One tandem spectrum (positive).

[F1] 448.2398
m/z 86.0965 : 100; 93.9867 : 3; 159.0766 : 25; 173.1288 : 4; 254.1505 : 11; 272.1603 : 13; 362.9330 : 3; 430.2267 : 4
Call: Ion formula probably C21H35N3NaO6+. Another ion of the same compound would help confirm this. RT = 0.7 min.
Peak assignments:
86.0965: C5H12N+
159.0766: C6H11N2O3+
173.1288: C8H17N2O2+

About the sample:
Source given for the study: environmental samples
Acquired on: Q Exactive
Preparation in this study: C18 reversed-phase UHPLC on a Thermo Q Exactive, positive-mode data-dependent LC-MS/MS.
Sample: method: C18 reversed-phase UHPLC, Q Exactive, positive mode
Study: EMP 500 Metabolomics
